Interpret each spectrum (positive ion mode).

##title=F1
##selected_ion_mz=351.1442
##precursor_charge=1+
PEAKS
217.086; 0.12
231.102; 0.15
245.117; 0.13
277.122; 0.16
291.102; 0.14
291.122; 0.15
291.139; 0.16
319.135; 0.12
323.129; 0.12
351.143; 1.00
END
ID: Tentative composition C18H23O7+. Eluted at 443 s.

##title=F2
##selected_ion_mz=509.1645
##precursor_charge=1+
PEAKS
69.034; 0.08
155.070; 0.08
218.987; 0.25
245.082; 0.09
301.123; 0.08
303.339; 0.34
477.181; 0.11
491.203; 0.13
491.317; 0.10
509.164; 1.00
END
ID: By mass alone: 155.070 C8H11O3+. Eluted at 445 s.

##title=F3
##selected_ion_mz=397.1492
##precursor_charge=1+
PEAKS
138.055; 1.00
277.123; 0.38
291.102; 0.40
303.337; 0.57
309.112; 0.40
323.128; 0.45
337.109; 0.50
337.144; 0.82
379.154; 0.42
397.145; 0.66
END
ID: Tentative composition C19H25O9+. Another ion of the same compound would help confirm this. Some main peaks are unassigned, so the spectrum may be mixed. Eluted at 448 s.

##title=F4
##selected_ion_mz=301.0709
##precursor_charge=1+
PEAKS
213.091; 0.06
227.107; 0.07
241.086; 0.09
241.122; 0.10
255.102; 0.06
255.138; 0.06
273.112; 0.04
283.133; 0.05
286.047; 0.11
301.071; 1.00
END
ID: The ion is C16H13O6+. Eluted at 456 s.

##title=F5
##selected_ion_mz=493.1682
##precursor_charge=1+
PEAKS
95.050; 0.06 <C6H7O+>
181.086; 0.05 <C10H13O3+>
239.106; 0.05
303.337; 0.15
403.178; 0.05
461.147; 0.05
461.189; 0.09
461.229; 0.05
475.162; 0.09
493.168; 1.00 <C22H30NaO11+ precursor>
END
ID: Tentative composition C22H30NaO11+. Eluted at 460 s.

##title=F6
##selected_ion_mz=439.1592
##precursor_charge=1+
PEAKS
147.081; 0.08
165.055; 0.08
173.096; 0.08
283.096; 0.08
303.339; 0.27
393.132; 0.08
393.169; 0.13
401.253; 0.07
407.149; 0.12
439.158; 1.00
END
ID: By mass alone: 147.081 C10H11O+. Eluted at 471 s.

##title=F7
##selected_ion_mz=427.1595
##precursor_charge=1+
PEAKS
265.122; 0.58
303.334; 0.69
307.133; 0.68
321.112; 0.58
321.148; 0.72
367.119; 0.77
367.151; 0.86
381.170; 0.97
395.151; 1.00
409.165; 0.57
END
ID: Tentative composition C20H27O10+. Another ion of the same compound would help confirm this. Eluted at 471 s.

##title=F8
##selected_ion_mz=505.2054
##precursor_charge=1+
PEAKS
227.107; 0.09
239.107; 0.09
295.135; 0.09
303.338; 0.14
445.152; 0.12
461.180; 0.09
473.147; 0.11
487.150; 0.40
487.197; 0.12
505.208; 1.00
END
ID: Losses from the precursor: H2O to 487.197. Eluted at 473 s.

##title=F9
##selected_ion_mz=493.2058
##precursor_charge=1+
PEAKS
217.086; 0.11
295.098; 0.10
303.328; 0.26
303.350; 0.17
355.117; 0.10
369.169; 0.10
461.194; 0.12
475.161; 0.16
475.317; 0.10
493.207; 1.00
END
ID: Unassigned. Eluted at 485 s.

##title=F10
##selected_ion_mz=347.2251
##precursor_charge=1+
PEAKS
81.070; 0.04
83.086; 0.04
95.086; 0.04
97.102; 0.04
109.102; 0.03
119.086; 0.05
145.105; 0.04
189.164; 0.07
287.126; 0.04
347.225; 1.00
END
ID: Formula candidates: C18H35O4S+, score 0.89; C21H32ClN2+, score 0.09. Top candidate: [M+H]+ of C18H34O4S. If C18H35O4S+: assigned ions: 189.164 C14H21+, 145.105 C8H17S+, 119.086 C9H11+, 109.102 C8H13+, 97.102 C7H13+, 95.086 C7H11+, 83.086 C6H11+, 81.070 C6H9+. Eluted at 489 s.

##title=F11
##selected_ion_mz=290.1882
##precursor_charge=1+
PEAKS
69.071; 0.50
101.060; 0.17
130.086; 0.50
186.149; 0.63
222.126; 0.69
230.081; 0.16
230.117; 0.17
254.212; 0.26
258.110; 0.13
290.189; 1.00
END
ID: Losses from the precursor: HCl to 254.212, C5H8 to 222.126. By mass alone: 130.086 C6H12NO2+, 101.060 C5H9O2+. Eluted at 489 s.

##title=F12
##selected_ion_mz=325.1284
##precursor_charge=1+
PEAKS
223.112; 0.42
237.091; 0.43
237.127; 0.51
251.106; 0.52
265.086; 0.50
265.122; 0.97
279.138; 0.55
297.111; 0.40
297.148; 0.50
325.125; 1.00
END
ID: Tentative composition C16H21O7+. This spectrum alone may not be enough to confirm it. Eluted at 490 s.

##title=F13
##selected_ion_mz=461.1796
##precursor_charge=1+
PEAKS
217.838; 0.10
255.102; 0.05 <C16H15O3+>
303.329; 0.08
309.149; 0.05 <C20H21O3+>
383.150; 0.06 <C22H23O6+>
401.124; 0.05 <C21H21O8+>
401.161; 0.06 <C22H25O7+>
429.158; 0.06
443.172; 0.06 <C24H27O8+>
461.179; 1.00 <C24H29O9+ precursor>
END
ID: The ion is C24H29O9+. This scan alone may not settle the call. Eluted at 497 s.

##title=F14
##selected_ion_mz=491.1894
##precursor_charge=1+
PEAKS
173.096; 0.05 <C12H13O+>
189.091; 0.05 <C12H13O2+>
219.101; 0.04 <C13H15O3+>
283.096; 0.05
431.137; 0.05
447.163; 0.04 <C21H28NaO9+>
459.128; 0.04
459.174; 0.05
473.180; 0.09 <C23H30NaO9+>
491.189; 1.00 <C23H32NaO10+ precursor>
END
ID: Tentative composition C23H32NaO10+. Eluted at 503 s.

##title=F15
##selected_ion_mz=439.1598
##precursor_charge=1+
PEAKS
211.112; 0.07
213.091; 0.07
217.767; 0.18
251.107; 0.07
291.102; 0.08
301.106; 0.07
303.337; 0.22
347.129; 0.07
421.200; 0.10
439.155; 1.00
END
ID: Unassigned. Eluted at 504 s.

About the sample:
Listed for the study as a whole: Synechococcus, environmental samples
MS platform: Orbitrap QExactive HF
Preparation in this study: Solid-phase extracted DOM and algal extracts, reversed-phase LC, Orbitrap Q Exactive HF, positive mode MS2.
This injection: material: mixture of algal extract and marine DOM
Title: DOM Interlab-LCMS 2021 - lab15
Keywords: DOM, Interlab Study
MassIVE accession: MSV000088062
